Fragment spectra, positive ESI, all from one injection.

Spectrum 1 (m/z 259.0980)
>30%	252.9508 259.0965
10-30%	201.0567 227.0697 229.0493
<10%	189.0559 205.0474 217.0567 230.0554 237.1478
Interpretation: The ion is C15H15O4+. A better scan would help confirm this. Retention time: 9.5 min.

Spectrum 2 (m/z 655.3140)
>30%	637.3011 [C37H41N4O6+ (loss of H2O)] 638.3137
10-30%	563.2733 [C32H39N2O7+ (loss of C5H4N2)] 564.2731 565.2853 593.3204 605.2765 [C36H37N4O5+ (loss of CH6O2)] 619.3010 653.2974 655.3223
Interpretation: Best ion formula, uncertain: C37H43N4O7+. (p = 0.71). Retention time: 9.0 min.

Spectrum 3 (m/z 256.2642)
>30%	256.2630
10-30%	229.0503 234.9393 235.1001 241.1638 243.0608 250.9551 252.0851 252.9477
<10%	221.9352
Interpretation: Best ion formula, uncertain: C16H34NO+. A better scan would help confirm this. Some main peaks are unassigned, so the spectrum may be mixed. Retention time: 9.1 min.

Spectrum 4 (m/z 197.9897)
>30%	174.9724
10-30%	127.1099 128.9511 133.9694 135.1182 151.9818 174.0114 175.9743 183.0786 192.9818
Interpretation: Reads as inorganic or metal-containing ion. A better scan would help confirm this. (p = 0.78). Retention time: 9.2 min.

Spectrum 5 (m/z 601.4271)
>30%	119.0872 145.1008 [C11H13+] 167.1095 583.4159 [C40H55O3+ (loss of H2O)] 601.4218 [precursor]
10-30%	135.1171 [C10H15+] 157.1023 [C12H13+] 159.1202 199.1480 [C15H19+] 221.1539 [C14H21O2+]
Interpretation: Best ion formula, uncertain: C40H57O4+. Class: Prenol lipids. (p = 0.73). Retention time: 9.5 min.

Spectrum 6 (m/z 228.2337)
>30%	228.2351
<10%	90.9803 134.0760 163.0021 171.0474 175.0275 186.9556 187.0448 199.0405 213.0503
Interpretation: Not annotated. Retention time: 9.5 min.

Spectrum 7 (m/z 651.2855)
>30%	241.2189 573.2496 [C34H38ClN2O4+ (loss of C2H6O3)] 574.2533 581.2397 [C32H38ClN2O6+ (loss of C4H6O)] 633.2704 [C36H42ClN2O6+ (loss of H2O)] 634.2819 637.3052 651.2808 [precursor]
10-30%	413.1780 638.3130
Interpretation: Best ion formula, uncertain: C36H44ClN2O7+. (p = 0.58). Retention time: 10.0 min.

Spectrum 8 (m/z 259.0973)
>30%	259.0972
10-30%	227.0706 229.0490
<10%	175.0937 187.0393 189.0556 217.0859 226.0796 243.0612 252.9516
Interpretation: Best ion formula, uncertain: C15H15O4+. Retention time: 9.0 min.

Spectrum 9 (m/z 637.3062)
>30%	581.2433 [C29H43O8P2+ (loss of C4H8)] 637.3074 [precursor]
10-30%	337.0244 582.2422
<10%	147.1195 393.0865 [C15H23O8P2+] 469.1241 525.1808 [C25H35O8P2+ (loss of C8H16)] 526.1846 583.2508
Interpretation: Best ion formula, uncertain: C33H51O8P2+. (p = 0.58). Retention time: 10.0 min.

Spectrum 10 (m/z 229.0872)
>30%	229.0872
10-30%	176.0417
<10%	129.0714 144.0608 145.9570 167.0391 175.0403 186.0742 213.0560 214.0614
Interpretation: The ion is C14H13O3+. A better scan would help confirm this. Retention time: 9.8 min.

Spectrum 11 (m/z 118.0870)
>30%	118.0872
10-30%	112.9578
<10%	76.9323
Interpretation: Best ion formula, uncertain: C5H12NO2+. Retention time: 9.4 min.

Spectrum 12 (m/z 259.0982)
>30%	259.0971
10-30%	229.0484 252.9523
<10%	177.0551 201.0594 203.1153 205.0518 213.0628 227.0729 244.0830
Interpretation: The ion is C15H15O4+. A better scan would help confirm this. Retention time: 9.5 min.

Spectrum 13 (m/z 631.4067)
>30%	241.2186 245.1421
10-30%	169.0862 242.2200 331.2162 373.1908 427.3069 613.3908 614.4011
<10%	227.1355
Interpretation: The ion is C33H59O11+. Another ion of the same compound would help confirm this. Retention time: 10.0 min.

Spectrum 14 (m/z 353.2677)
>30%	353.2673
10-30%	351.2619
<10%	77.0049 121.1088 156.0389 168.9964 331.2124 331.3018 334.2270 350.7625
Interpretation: The ion is C19H38NaO4+. Another ion of the same compound would help confirm this. Retention time: 9.3 min.

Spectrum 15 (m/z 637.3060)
>30%	581.2429 [C19H38N6NaO13+ (loss of C4H8)] 637.3068 [precursor]
10-30%	337.0244 393.0891 [C10H18N4NaO11+] 525.1799 [C15H30N6NaO13+ (loss of C8H16)] 582.2455
<10%	147.1203 469.1146 [C11H22N6NaO13+ (loss of C12H24)] 526.1829 583.2502
Interpretation: Best ion formula, uncertain: C23H46N6NaO13+. A better scan would help confirm this. (p = 0.70). Retention time: 10.0 min.

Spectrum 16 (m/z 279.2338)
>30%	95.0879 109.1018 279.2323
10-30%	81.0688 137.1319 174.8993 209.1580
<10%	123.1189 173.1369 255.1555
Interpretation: Best ion formula, uncertain: C18H31O2+. Retention time: 8.9 min.

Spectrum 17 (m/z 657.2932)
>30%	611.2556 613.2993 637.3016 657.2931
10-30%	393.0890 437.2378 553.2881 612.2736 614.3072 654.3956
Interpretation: Losses from the precursor: CO2 to 613.2993, CH3NO to 612.2736. Retention time: 9.9 min.

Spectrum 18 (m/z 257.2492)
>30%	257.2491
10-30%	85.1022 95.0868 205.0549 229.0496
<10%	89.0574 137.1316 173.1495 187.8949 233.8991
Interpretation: Best ion formula, uncertain: C16H33O2+. A better scan would help confirm this. Retention time: 10.1 min.

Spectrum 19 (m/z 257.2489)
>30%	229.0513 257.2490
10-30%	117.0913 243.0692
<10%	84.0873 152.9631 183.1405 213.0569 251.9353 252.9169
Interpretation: Best ion formula, uncertain: C16H33O2+. A better scan would help confirm this. Retention time: 10.1 min.

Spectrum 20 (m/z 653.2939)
>30%	607.2530 [C35H35N4O6+ (loss of C2H6O)]
10-30%	547.2436 608.2651 653.3032 [precursor]
<10%	136.9357 198.1380 420.2038 475.2077 548.2416 589.2437 [C35H33N4O5+ (loss of C2H8O2)]
Interpretation: Likely formula C37H40N4O7 ([M+H]+, ion C37H41N4O7+). Class: Tetrapyrroles and derivatives. A better scan would help confirm this. (p = 0.90). Retention time: 9.5 min.

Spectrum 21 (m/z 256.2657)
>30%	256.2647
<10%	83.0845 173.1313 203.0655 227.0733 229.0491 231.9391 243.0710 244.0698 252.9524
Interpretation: Best ion formula, uncertain: C16H34NO+. A better scan would help confirm this. Retention time: 9.1 min.

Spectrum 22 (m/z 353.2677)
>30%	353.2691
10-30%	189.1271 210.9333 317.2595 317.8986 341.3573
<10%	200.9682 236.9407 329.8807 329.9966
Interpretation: Best ion formula, uncertain: C19H38NaO4+. Another ion of the same compound would help confirm this. Retention time: 9.4 min.

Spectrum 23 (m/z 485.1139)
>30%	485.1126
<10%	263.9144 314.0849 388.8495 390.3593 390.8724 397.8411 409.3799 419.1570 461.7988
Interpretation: Best ion formula, uncertain: C23H21F3N2NaO3S+. Another ion of the same compound would help confirm this. Retention time: 9.1 min.

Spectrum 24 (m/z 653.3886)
>30%	653.3912 [precursor]
10-30%	413.1798
<10%	227.0885 [C9H16NaO5+] 241.2172 [C15H29O2+] 242.2218 267.1260 409.2575 413.1279 414.1893 449.2857
Interpretation: Likely formula C33H58O11 ([M+Na]+, ion C33H58NaO11+). (p = 0.87). Retention time: 10.1 min.

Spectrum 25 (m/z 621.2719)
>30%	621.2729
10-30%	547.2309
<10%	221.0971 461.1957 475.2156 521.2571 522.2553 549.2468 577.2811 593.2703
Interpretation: Losses from the precursor: CO2 to 577.2811, C6H10O4 to 475.2156. Retention time: 9.3 min.

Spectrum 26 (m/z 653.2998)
>30%	607.2548 [C35H35N4O6+ (loss of C2H6O)] 608.2648
10-30%	547.2343 [C33H31N4O4+ (loss of C4H10O3)] 653.3012 [precursor]
<10%	423.8488 431.1806 454.1833 [C25H28NO7+ (loss of C12H13N3)] 474.2038 588.2697 [C33H38N3O7+ (loss of C4H3N)] 607.2005
Interpretation: Likely formula C37H40N4O7 ([M+H]+, ion C37H41N4O7+). Class: Tetrapyrroles and derivatives. A better scan would help confirm this. (p = 0.89). Retention time: 9.4 min.

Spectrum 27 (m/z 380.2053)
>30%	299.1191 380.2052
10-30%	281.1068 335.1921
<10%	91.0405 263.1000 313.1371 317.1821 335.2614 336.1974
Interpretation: Unknown. Retention time: 9.4 min.

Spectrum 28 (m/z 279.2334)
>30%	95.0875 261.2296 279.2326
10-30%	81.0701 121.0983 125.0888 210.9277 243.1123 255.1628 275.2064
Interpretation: The ion is C18H31O2+. A better scan would help confirm this. Some main peaks are unassigned, so the spectrum may be mixed. Retention time: 9.0 min.

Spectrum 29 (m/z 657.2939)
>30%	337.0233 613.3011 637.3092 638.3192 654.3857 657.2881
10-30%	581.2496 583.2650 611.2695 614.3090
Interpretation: Losses from the precursor: CO2 to 613.3011. Retention time: 10.0 min.

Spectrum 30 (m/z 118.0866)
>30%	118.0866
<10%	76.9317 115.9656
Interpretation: The ion is C5H12NO2+. A better scan would help confirm this. Retention time: 9.2 min.

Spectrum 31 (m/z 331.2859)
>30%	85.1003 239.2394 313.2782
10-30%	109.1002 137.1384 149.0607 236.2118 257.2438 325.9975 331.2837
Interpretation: The ion is C19H39O4+. Retention time: 9.3 min.

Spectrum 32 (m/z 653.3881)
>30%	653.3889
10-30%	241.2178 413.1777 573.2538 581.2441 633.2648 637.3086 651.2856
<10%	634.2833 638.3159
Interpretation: The ion is C33H58NaO11+. A better scan would help confirm this. Retention time: 10.0 min.

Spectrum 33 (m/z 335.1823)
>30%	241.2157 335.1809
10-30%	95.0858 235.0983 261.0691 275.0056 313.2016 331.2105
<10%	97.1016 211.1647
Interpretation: Best ion formula, uncertain: C14H27N2O7+. This spectrum alone may not be enough to confirm it. Retention time: 10.0 min.

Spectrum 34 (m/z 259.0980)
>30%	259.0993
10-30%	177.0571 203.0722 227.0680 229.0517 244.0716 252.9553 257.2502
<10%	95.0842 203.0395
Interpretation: No confident match or formula. Retention time: 10.0 min.

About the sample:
Organism or sample type: Citrus sinensis
Acquired on: maXis 4G
Preparation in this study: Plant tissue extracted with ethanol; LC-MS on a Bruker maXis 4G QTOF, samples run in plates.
Strain: Hamlin
Hlb disease rating: 3.5
Material: Leaf
Health: Sick
Genotype: rootstock: Swingle
Data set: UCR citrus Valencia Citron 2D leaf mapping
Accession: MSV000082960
